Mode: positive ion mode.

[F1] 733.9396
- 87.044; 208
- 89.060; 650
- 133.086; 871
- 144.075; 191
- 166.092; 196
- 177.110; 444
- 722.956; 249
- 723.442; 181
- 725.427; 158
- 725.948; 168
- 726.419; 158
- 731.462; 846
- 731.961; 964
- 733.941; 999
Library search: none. Formula: undetermined. Low-mass fragments fit 89.060 C4H9O2+, 87.044 C4H7O2+. Eluted at 3.7 min.

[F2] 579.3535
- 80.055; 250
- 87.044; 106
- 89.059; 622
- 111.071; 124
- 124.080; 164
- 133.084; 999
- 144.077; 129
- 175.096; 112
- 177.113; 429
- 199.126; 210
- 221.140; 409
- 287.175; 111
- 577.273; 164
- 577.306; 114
Best ion formula, uncertain: C32H51O9+. A better scan would help confirm this. Eluted at 3.9 min.
Peak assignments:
  87.044 = C4H7O2+
  175.096 = C8H15O4+

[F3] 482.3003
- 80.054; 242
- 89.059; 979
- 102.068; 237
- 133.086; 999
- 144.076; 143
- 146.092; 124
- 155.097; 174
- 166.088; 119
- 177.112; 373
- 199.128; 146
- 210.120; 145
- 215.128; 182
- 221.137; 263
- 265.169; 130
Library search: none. Formula: undetermined. Low-mass fragments fit 144.076 C5H10N3O2+, 133.086 C6H13O3+, 89.059 C4H9O2+. Eluted at 3.7 min.

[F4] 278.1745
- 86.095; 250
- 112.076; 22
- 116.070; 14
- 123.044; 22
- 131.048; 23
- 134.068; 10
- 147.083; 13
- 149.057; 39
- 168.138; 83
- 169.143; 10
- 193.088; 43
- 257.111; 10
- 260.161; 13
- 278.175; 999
[M+H]+ of C16H23NO3, probably O=C(CCCCc1ccc(O)c(O)c1)N1CCCCC1. Class: Piperidines. Eluted at 3.8 min.
Peak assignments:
  86.095 = C5H12N+ (piece *N1CCCCC1)
  112.076 = C6H10NO+ (piece *C(=O)N1CCCCC1)
  116.070 = C5H10NO2+
  123.044 = C7H7O2+ (piece *Cc1ccc(O)c(O)c1)
  131.048 = C9H7O+
  168.138 = C10H18NO+ (piece *CCCCC(=O)N1CCCCC1)
  278.175 = C16H24NO3+ (precursor)
Possible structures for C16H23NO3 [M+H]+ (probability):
  0.71 O=C(CCCCc1ccc(O)c(O)c1)N1CCCCC1
  0.29 not listed

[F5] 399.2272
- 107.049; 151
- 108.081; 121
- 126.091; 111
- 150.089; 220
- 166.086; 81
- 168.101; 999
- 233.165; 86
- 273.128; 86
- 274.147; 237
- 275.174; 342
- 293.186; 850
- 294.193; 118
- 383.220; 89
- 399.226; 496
Ion C23H31N2O4+, likely [M+H]+ of C23H30N2O4; structure open. Eluted at 4.0 min.
Peak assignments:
  107.049 = C7H7O+
  108.081 = C7H10N+
  126.091 = C7H12NO+
  166.086 = C9H12NO2+
  168.101 = C9H14NO2+
  275.174 = C16H23N2O2+
  293.186 = C16H25N2O3+
  294.193 = C16H26N2O3+•
  399.226 = C23H31N2O4+ (precursor)

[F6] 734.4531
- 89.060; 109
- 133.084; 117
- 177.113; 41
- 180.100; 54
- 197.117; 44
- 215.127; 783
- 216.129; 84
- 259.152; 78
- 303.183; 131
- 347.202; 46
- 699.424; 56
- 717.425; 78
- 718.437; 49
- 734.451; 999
Ion C33H68NO16+, likely [M+NH4]+ of C33H64O16; structure open. A better scan would help confirm this. Eluted at 4.0 min.
Peak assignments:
  89.060 = C4H9O2+
  215.127 = C11H19O4+
  259.152 = C13H23O5+
  717.425 = C33H65O16+ loss of NH3
  734.451 = C33H68NO16+ (precursor)

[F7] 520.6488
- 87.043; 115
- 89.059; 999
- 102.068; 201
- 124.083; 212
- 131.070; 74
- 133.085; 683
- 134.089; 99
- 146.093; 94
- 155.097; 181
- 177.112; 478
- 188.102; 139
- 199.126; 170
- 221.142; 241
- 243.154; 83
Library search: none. Formula: undetermined. Low-mass fragments fit 133.085 C6H13O3+, 131.070 C6H11O3+, 89.059 C4H9O2+, 87.043 C4H7O2+. Eluted at 3.8 min.

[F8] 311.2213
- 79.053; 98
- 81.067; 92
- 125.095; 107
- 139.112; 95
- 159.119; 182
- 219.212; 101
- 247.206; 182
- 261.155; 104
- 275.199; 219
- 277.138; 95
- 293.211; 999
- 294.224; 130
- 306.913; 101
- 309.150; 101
Ion C18H31O4+, likely [M+H]+ of C18H30O4; structure open. Eluted at 4.0 min.
Peak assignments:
  79.053 = C6H7+
  125.095 = C8H13O+
  247.206 = C17H27O+ loss of CH2O2 + H2O
  275.199 = C18H27O2+ loss of 2 H2O
  293.211 = C18H29O3+ loss of H2O

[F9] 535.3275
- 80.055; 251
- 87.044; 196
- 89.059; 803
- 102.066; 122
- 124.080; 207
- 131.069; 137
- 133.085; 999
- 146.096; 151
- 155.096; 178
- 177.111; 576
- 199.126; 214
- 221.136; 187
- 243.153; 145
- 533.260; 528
Best ion formula, uncertain: C30H47O8+. A better scan would help confirm this. Eluted at 3.8 min.
Peak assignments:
  87.044 = C4H7O2+
  131.069 = C6H11O3+

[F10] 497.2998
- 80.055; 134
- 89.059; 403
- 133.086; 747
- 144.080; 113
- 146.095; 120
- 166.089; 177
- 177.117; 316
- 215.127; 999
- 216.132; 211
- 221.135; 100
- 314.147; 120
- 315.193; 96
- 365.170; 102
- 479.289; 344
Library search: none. Formula: undetermined. Low-mass fragments fit 146.095 C10H12N+, 144.080 C10H10N+, 133.086 C6H13O3+, 89.059 C4H9O2+. Eluted at 3.8 min.

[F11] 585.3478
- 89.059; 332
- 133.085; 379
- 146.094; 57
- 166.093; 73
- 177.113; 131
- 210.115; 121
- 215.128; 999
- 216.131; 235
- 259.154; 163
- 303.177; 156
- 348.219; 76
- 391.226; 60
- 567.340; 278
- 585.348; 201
Best ion formula, uncertain: C27H53O13+. A better scan would help confirm this. Eluted at 3.9 min.

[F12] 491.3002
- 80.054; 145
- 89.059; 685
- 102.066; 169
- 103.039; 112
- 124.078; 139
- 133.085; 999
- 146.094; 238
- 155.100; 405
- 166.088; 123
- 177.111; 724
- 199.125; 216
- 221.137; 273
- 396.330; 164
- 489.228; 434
Best ion formula, uncertain: C28H43O7+. This ion alone may not settle the call. Eluted at 3.8 min.
Peak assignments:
  103.039 = C4H7O3+

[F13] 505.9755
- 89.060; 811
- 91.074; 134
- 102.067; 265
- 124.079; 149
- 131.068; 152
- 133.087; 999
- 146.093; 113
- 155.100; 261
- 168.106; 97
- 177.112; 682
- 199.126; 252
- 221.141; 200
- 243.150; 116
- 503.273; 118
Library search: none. Formula: undetermined. Low-mass fragments fit 91.074 C4H11O2+, 89.060 C4H9O2+. Eluted at 3.8 min.

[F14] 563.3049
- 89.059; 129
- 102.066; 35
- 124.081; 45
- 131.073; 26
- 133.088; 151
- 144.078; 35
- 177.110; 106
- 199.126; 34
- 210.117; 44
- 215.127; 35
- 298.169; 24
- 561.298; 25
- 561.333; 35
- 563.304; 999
Best ion formula, uncertain: C25H48NaO12+. This ion alone may not settle the call. Eluted at 3.8 min.

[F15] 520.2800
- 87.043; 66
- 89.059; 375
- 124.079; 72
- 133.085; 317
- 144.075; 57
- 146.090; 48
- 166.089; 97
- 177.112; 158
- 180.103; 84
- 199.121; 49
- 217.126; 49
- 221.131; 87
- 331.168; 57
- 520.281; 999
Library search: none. Formula: undetermined. Low-mass fragments fit 133.085 C6H13O3+, 89.059 C4H9O2+, 87.043 C4H7O2+. Eluted at 3.8 min.

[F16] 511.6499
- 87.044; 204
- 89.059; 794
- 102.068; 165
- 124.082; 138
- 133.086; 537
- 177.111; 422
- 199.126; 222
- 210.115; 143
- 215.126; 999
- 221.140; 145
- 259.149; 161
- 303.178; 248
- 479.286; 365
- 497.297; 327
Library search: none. Formula: undetermined. Low-mass fragments fit 133.086 C6H13O3+, 89.059 C4H9O2+, 87.044 C4H7O2+. Eluted at 3.8 min.

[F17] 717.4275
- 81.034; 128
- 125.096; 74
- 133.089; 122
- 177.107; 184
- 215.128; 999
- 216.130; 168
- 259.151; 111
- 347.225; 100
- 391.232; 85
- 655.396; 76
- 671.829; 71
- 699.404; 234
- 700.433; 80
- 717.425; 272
Composition C33H65O16+; not identified further. A better scan would help confirm this. Eluted at 4.0 min.

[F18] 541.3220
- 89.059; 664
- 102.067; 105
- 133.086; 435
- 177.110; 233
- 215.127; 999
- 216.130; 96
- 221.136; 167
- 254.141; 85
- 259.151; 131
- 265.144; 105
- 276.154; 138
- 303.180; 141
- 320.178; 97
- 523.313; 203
Best ion formula, uncertain: C25H49O12+. Eluted at 3.8 min.
Peak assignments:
  89.059 = C4H9O2+
  133.086 = C6H13O3+
  215.127 = C11H19O4+
  221.136 = C10H21O5+
  303.180 = C15H27O6+
Possible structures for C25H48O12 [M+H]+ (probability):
  0.17 O=C(O)CCCCCCCC(=O)OCCOCCOCCOCCOCCOCCOCCOCCO (in silico)
  0.83 not listed

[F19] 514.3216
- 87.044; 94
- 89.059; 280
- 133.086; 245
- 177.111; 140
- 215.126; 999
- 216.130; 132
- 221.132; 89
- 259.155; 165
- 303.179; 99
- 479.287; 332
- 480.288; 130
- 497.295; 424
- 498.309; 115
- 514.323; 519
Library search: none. Formula: undetermined. Precursor loses NH3 to 497.295. Low-mass fragments fit 133.086 C6H13O3+, 89.059 C4H9O2+, 87.044 C4H7O2+. Eluted at 3.8 min.

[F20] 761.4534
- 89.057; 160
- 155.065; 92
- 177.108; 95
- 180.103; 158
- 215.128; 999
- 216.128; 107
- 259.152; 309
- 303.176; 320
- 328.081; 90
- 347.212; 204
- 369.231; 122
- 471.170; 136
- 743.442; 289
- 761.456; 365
Composition C35H69O17+; not identified further. A better scan would help confirm this. Eluted at 4.0 min.

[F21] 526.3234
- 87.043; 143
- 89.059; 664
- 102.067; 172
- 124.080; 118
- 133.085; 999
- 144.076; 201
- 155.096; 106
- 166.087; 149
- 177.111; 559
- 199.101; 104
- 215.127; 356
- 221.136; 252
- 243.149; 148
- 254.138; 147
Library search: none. Formula: undetermined. Low-mass fragments fit 144.076 C5H10N3O2+, 89.059 C4H9O2+, 87.043 C4H7O2+. Eluted at 3.8 min.

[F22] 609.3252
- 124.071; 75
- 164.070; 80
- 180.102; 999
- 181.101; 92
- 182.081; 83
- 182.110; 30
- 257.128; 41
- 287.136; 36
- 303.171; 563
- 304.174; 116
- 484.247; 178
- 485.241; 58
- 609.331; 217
Ion C33H45N4O7+, likely [M+H]+ of C33H44N4O7; structure open. Eluted at 4.0 min.
Peak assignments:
  164.070 = C9H10NO2+
  180.102 = C10H14NO2+
  257.128 = C15H17N2O2+
  303.171 = C20H21N3+•
  484.247 = C31H34NO4+
  485.241 = C30H33N2O4+
  609.331 = C33H45N4O7+ (precursor)
Possible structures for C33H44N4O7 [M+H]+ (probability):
  0.30 CCC1=C(C)C(Cc2[nH]c(Cc3[nH]c(CC4NC(=O)C(C)=C4CCO)c(C)c3CCC(=O)O)c(CCC(=O)O)c2C)NC1=O
  0.04 CC=C1C(=O)NC(Cc2[nH]c(Cc3[nH]c(=CC4NC(=O)C(C)C4CC)c(=CO)c3CCC(=O)O)c(CCC(=O)O)c2C)C1C
  0.04 CCC1C(=O)NC(Cc2[nH]c(Cc3[nH]c(C=C4NC(=O)C(C)C4CC)c(C)c3CCC(=O)O)c(CCC(=O)O)c2C)C1=CO
  0.62 not listed

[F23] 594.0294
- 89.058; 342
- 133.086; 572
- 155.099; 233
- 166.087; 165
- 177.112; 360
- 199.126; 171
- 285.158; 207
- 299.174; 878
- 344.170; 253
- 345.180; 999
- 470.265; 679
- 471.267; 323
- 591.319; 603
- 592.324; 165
Best ion formula, uncertain: C25H20BrF3N3O4S+. This ion alone may not settle the call. Much of the strong signal is not assigned to this ion. Eluted at 3.9 min.

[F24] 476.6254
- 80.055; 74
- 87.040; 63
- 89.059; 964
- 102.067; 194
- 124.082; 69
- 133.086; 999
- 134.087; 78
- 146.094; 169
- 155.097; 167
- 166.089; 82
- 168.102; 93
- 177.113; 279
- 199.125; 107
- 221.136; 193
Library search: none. Formula: undetermined. Low-mass fragments fit 133.086 C6H13O3+, 89.059 C4H9O2+. Eluted at 3.7 min.

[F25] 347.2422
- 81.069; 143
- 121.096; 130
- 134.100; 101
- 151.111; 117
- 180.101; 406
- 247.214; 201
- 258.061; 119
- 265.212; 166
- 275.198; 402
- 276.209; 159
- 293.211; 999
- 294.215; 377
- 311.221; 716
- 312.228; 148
Best ion formula, uncertain: C18H35O6+. Eluted at 4.0 min.

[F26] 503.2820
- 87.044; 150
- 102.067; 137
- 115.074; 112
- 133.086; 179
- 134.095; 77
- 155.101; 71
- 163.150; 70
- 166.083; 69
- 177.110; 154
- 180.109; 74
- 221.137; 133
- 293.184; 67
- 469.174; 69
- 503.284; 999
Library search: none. Formula: undetermined. Low-mass fragments fit 133.086 C6H13O3+, 87.044 C4H7O2+. Eluted at 4.0 min.

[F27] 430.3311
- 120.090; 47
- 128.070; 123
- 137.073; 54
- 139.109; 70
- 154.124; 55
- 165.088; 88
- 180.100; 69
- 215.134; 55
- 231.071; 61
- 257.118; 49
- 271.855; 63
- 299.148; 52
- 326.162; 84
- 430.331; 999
Best ion formula, uncertain: C27H44NO3+. Eluted at 3.8 min.

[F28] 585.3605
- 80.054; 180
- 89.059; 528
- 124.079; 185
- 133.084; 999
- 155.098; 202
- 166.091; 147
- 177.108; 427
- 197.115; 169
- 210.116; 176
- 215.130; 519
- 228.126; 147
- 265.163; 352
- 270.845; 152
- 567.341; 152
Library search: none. Formula: undetermined. Low-mass fragments fit 89.059 C4H9O2+. Eluted at 3.9 min.

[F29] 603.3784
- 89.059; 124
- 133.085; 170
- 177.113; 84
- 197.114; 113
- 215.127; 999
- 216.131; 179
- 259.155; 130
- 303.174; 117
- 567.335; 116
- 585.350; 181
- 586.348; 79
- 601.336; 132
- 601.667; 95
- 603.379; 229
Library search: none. Formula: undetermined. Low-mass fragments fit 133.085 C6H13O3+, 89.059 C4H9O2+. Eluted at 3.9 min.

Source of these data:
Organism: Homo sapiens
Instrument: maXis impact HD
Sample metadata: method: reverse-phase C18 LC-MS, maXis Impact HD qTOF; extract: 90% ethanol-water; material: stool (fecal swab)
Study: American Gut Phase 1 - Metabolomics
Repository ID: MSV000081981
